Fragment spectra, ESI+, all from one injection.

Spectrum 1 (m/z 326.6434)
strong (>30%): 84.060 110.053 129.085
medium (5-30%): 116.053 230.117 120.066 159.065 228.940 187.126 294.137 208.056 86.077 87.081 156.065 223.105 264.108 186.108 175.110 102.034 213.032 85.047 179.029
Small ions: 120.066 C4H10NO3+, 102.034 C7H4N+, 87.081 C5H11O+. Elutes at 101 s.

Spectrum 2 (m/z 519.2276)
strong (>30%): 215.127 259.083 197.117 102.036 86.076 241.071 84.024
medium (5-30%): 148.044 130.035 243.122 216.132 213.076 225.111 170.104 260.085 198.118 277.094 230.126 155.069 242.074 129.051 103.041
C21H35N4O11+; most likely C21H34N4O11 as [M+H]+. No structure assigned. This scan alone may not settle the call. Confidence 0.76. Elutes at 103 s.
Peak formulas, by exact mass: 197.117: C11H17O3+ | 213.076: C10H13O5+ | 215.127: C11H19O4+ | 243.122: C12H19O5+ | 259.083: C12H11N4O3+ | 277.094: C12H13N4O4+

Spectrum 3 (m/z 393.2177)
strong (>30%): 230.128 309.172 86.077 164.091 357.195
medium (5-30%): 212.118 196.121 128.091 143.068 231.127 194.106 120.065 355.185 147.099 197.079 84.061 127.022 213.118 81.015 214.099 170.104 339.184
Neutral losses: 2 H2O to 357.195, 3 H2O to 339.184. Small ions: 120.065 C4H10NO3+. Elutes at 103 s.

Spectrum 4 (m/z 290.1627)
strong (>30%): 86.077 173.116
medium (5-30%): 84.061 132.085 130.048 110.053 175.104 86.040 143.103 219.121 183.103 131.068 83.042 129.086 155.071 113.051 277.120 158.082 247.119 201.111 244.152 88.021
No annotation. Elutes at 103 s.

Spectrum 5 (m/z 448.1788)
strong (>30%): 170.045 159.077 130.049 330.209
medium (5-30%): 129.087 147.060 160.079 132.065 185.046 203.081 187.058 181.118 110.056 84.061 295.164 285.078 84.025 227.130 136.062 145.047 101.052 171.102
Small ions: 171.102 C9H15O3+, 132.065 C5H10NO3+, 130.049 C5H8NO3+. Elutes at 105 s.

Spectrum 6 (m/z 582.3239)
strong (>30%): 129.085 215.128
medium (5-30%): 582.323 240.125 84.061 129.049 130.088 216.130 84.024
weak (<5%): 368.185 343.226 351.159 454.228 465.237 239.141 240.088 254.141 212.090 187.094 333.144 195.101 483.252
Tentative composition C26H44N7O8+. This scan alone may not settle the call. Much of the strong signal is not assigned to this ion. Elutes at 108 s.

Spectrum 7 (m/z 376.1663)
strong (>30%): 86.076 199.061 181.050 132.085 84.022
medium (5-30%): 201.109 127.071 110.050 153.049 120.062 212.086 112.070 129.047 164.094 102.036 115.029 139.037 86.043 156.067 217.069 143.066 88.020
Tentative composition C19H23FN3O4+. This scan alone may not settle the call. Elutes at 109 s.

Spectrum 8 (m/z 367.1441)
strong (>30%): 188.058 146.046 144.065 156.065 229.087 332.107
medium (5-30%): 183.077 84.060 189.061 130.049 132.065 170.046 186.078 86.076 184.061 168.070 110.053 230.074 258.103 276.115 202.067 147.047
Neutral losses: H2O + NH3 to 332.107. Small ions: 144.065 C6H10NO3+, 132.065 C5H10NO3+, 130.049 C5H8NO3+. Ranked ion formulas (unconfirmed): C16H23N4O4S+ (score 0.09, explains 88%). Elutes at 109 s.

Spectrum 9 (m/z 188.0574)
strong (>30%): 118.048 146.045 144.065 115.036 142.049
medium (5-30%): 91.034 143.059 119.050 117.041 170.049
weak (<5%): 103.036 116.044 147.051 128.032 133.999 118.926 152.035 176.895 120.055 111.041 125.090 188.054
Unassigned. Elutes at 113 s.

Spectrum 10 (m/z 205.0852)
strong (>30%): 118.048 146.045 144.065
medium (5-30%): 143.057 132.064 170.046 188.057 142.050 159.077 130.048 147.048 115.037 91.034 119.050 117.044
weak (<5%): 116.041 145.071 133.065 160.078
Neutral losses: NH3 to 188.057. Elutes at 113 s.

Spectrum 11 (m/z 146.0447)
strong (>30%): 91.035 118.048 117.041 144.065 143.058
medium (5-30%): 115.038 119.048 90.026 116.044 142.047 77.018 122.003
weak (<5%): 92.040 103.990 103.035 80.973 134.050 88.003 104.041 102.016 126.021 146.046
Small ions: 115.038 C5H7O3+. Elutes at 115 s.

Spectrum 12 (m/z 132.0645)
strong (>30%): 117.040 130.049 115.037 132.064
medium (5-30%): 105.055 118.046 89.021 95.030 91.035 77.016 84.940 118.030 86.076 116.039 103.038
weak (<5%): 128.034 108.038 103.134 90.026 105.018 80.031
Neutral losses: NH3 to 115.037. Small ions: 105.055 C4H9O3+. Elutes at 116 s.

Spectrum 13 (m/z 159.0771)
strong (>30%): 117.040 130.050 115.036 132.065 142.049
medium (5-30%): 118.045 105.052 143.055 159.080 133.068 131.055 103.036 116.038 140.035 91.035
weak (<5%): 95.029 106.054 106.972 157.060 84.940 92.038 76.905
Small ions: 132.065 C5H10NO3+, 130.050 C5H8NO3+. Elutes at 116 s.

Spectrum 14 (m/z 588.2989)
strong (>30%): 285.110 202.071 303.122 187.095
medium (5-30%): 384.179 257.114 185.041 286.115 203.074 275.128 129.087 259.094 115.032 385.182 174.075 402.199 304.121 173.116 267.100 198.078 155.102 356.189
C24H42N7O10+; most likely C24H41N7O10 as [M+H]+. No structure assigned. Likely class: Carboxylic acids and derivatives. This scan alone may not settle the call. Confidence 0.89. Elutes at 118 s.
Peak formulas, by exact mass: 202.071: C8H12NO5+ | 259.094: C11H11N6O2+ | 285.110: C13H13N6O2+ | 402.199: C16H28N5O7+

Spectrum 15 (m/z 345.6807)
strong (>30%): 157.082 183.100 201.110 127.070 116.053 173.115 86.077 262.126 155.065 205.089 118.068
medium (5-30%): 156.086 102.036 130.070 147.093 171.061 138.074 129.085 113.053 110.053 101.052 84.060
Not annotated. Elutes at 120 s.

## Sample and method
MS platform: maXis
Study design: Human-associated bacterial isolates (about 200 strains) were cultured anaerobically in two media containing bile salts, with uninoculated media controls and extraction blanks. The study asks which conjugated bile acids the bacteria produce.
Time: 72 h anaerobic incubation
Run type: medium control
Method: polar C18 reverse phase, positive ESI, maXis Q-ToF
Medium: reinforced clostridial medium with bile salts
Strain: Propionibacterium acnes HL027PA1
Extract: methanol
Data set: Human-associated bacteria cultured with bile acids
